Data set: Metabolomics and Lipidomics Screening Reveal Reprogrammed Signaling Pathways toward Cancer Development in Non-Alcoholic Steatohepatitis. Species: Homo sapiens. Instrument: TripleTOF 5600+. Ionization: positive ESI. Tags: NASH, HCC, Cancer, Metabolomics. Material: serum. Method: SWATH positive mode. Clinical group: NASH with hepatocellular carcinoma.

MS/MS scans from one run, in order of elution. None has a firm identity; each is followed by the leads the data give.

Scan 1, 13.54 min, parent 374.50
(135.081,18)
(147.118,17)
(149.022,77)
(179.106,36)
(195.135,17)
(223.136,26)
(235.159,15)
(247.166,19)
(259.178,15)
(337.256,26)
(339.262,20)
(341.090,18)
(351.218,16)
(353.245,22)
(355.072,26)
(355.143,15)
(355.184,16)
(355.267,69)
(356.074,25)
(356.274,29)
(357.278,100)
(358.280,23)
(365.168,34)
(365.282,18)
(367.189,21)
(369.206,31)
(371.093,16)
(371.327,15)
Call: Likely siloxane background ion. This scan alone may not settle the call.

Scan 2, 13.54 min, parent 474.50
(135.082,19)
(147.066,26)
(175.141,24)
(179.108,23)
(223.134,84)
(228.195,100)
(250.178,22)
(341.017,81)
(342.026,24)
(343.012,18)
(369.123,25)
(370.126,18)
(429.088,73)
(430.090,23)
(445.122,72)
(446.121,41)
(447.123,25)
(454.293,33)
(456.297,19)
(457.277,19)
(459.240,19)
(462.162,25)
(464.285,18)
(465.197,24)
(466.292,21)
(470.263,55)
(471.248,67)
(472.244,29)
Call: Likely siloxane background ion. This scan alone may not settle the call.

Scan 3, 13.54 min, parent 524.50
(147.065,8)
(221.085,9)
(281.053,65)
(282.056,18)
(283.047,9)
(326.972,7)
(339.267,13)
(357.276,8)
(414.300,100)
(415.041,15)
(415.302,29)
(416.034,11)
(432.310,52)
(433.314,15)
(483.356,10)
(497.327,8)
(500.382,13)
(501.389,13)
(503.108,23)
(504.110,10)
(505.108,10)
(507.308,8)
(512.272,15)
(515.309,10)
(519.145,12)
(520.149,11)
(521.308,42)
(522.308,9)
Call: Likely siloxane background ion. This scan alone may not settle the call.

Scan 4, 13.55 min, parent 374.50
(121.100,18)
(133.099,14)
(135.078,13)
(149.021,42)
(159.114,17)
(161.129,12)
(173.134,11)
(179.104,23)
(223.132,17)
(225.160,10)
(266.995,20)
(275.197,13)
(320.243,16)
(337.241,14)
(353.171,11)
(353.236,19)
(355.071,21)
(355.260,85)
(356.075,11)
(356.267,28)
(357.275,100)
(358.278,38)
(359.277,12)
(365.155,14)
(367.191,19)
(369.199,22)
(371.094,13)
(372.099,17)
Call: Likely siloxane background ion. This scan alone may not settle the call.

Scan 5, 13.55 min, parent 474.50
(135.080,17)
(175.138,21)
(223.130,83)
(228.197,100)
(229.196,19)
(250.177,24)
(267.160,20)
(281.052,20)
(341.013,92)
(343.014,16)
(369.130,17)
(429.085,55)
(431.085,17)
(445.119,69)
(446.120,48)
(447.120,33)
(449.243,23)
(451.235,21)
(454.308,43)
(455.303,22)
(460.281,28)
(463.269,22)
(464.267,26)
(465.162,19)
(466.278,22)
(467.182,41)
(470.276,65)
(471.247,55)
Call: Likely siloxane background ion. This scan alone may not settle the call.

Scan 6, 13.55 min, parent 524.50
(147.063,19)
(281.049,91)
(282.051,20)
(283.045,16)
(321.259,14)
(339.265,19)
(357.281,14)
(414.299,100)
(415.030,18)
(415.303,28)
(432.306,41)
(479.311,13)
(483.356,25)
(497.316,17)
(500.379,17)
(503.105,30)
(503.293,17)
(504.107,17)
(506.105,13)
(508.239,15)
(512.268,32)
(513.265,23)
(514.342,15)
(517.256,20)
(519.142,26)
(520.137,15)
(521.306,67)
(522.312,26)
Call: Likely siloxane background ion. This scan alone may not settle the call.

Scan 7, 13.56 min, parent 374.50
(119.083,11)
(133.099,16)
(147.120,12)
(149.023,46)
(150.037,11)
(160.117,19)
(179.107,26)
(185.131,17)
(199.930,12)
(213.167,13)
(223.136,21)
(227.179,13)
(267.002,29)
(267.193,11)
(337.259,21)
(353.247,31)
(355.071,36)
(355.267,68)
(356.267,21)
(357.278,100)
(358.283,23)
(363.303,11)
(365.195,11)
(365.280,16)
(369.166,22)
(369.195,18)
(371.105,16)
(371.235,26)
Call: Likely siloxane background ion. This scan alone may not settle the call.

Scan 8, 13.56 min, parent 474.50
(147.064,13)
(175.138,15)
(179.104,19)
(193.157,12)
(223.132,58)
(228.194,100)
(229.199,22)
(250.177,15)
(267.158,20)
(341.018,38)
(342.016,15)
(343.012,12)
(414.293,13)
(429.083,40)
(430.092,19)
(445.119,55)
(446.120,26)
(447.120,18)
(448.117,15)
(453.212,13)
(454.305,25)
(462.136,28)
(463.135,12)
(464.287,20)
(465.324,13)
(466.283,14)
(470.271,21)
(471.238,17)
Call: Likely siloxane background ion. This scan alone may not settle the call.

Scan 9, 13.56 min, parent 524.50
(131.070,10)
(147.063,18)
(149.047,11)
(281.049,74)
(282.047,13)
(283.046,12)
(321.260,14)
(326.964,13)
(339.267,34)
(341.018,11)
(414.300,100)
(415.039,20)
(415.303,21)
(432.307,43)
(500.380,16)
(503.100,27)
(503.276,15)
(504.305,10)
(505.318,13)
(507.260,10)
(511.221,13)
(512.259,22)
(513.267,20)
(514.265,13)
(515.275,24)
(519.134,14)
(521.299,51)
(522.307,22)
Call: Likely siloxane background ion. This scan alone may not settle the call.

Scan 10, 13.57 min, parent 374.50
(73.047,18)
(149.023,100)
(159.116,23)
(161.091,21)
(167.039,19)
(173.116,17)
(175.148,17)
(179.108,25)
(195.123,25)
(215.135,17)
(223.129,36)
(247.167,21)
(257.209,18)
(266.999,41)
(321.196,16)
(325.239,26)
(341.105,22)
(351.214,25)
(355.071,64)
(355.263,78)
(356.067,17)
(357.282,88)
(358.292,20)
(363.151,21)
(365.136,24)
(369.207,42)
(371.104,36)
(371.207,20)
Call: Likely siloxane background ion. This scan alone may not settle the call.

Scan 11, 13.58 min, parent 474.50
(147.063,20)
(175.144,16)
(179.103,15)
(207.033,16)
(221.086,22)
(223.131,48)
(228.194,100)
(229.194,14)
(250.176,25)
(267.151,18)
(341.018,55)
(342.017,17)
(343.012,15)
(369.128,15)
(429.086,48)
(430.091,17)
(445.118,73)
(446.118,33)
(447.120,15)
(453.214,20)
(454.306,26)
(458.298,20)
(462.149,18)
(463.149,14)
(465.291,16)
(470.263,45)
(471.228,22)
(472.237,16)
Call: Likely siloxane background ion. This scan alone may not settle the call.

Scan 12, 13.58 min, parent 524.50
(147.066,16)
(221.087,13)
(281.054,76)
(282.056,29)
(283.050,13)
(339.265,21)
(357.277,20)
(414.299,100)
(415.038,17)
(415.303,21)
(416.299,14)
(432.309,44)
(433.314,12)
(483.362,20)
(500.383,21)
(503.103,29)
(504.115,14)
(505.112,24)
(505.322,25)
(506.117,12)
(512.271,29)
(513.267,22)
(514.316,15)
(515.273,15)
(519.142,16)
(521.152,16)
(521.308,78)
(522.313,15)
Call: Likely siloxane background ion. This scan alone may not settle the call.

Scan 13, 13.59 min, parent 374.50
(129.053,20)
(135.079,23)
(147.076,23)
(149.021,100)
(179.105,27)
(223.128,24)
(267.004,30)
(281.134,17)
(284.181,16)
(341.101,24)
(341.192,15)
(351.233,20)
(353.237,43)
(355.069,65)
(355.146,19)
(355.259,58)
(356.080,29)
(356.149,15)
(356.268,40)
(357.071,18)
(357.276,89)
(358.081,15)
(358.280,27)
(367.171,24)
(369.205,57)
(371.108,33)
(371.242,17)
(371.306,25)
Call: Likely siloxane background ion. This scan alone may not settle the call.

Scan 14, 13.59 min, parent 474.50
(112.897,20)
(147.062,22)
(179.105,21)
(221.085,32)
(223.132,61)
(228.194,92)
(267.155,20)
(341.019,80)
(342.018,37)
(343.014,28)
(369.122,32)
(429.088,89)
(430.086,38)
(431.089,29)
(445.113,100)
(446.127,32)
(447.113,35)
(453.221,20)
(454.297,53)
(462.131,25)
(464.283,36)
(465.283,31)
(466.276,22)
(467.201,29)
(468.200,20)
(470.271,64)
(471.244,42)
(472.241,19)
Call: Likely siloxane background ion. This scan alone may not settle the call.

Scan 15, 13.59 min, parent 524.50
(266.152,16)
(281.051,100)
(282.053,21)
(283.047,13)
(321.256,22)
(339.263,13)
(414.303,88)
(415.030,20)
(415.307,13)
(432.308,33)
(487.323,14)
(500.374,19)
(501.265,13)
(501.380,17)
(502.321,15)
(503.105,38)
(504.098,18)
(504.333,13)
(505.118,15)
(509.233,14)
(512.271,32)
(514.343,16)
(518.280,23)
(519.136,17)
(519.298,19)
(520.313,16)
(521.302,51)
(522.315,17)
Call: Likely siloxane background ion. This scan alone may not settle the call.

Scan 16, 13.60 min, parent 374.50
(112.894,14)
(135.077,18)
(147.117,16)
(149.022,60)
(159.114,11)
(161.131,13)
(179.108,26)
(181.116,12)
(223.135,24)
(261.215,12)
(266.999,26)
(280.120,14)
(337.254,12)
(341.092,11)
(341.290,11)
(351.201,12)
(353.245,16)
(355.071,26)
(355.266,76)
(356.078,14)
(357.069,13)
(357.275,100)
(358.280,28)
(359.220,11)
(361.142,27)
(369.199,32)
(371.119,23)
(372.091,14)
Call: Likely siloxane background ion. This scan alone may not settle the call.

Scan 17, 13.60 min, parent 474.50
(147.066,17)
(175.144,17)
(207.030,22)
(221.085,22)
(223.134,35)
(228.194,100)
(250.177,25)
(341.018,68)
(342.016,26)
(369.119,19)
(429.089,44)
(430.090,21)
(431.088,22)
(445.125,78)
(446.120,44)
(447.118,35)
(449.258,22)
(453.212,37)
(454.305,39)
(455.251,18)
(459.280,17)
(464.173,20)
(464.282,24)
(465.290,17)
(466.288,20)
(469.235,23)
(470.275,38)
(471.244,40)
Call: Likely siloxane background ion. This scan alone may not settle the call.

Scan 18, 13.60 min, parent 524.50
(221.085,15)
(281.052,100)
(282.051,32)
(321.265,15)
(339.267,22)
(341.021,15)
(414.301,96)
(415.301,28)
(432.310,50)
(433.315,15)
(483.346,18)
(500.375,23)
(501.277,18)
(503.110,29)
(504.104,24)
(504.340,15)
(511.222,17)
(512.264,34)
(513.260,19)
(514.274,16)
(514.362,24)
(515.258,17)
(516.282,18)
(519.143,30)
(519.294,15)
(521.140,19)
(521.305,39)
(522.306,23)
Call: Likely siloxane background ion. This scan alone may not settle the call.

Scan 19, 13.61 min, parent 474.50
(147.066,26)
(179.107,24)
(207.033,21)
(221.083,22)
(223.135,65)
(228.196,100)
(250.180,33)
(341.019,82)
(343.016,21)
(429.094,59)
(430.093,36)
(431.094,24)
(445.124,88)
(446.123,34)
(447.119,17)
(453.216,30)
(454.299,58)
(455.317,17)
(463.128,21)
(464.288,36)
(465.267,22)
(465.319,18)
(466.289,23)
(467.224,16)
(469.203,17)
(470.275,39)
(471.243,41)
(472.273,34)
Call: Likely siloxane background ion. This scan alone may not settle the call.
